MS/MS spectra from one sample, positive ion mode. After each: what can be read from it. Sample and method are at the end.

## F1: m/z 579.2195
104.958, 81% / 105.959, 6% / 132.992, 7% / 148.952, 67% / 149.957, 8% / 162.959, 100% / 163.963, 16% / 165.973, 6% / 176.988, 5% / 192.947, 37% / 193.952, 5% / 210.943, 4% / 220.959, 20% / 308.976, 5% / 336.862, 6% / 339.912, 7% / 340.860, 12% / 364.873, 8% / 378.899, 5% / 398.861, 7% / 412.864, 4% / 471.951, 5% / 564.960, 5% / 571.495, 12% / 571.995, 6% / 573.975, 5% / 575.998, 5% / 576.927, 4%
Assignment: Tentative composition C32H35O10+. This scan alone may not settle the call. Much of the strong signal is not assigned to this ion. RT 392 s.

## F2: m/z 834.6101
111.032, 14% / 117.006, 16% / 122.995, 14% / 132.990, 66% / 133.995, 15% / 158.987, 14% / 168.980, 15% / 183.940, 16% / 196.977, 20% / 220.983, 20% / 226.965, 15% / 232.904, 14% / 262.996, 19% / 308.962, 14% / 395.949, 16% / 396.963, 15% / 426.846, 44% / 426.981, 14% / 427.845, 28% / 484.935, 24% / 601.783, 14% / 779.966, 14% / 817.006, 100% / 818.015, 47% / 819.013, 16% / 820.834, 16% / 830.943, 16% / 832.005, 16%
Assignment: Tentative composition C41H88NO15+. This scan alone may not settle the call. RT 392 s.

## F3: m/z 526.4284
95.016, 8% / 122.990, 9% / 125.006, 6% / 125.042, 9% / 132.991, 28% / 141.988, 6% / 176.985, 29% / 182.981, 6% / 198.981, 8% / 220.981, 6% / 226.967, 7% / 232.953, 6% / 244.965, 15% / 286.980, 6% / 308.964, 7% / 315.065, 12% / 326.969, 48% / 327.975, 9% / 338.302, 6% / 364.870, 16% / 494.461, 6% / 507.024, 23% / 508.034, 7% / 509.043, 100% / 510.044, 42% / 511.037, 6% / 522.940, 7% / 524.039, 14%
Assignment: Tentative composition C27H60NO8+. This scan alone may not settle the call. Much of the strong signal is not assigned to this ion. RT 393 s.

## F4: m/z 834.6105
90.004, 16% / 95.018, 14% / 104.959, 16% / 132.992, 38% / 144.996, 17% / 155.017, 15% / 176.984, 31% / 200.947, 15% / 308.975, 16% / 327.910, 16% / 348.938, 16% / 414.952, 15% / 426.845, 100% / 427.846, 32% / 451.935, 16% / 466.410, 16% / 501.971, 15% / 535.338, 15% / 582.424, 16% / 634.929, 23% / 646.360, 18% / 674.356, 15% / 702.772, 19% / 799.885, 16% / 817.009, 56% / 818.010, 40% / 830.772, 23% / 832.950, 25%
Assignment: Tentative composition C41H88NO15+. This scan alone may not settle the call. RT 394 s.

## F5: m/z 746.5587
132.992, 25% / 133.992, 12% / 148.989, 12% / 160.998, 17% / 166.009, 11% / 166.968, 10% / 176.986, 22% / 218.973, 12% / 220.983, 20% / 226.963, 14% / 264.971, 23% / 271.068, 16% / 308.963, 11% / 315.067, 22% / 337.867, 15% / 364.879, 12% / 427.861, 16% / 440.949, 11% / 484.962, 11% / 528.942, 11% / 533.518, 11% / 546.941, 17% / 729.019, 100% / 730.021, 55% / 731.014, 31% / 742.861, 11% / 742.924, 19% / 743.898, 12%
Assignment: Tentative composition C37H80NO13+. This scan alone may not settle the call. RT 394 s.

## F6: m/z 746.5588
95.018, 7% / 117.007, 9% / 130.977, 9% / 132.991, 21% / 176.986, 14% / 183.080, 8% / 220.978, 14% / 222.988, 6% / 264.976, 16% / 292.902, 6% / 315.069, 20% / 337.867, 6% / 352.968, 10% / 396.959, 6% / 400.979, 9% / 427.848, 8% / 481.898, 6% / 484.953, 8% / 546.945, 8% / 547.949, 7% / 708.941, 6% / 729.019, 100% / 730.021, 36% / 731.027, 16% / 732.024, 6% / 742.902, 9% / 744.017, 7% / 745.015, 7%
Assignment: Ion formula C37H80NO13+; adduct and structure open. This scan alone may not settle the call. RT 395 s.

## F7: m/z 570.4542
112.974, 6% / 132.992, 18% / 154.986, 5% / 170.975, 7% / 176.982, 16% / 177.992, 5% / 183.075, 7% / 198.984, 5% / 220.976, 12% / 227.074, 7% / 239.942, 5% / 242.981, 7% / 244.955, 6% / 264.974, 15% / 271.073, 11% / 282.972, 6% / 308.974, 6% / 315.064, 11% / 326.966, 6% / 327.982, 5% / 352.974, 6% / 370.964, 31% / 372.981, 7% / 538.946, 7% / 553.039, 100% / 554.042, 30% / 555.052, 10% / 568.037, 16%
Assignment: Tentative composition C29H64NO9+. This scan alone may not settle the call. Much of the strong signal is not assigned to this ion. RT 395 s.

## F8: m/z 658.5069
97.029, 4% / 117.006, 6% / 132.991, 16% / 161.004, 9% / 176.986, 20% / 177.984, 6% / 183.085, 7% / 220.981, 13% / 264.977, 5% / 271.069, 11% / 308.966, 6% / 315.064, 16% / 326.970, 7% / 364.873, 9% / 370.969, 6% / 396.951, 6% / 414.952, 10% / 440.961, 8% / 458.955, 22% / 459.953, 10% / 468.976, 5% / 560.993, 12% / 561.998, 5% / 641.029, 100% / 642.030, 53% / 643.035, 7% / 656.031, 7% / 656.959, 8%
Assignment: Tentative composition C33H72NO11+. This scan alone may not settle the call. RT 396 s.

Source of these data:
Organism or sample type: Homo sapiens
Acquired on: maXis
Study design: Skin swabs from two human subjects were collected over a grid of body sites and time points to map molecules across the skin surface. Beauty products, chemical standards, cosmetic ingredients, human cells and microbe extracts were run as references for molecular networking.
Material: skin swab
Data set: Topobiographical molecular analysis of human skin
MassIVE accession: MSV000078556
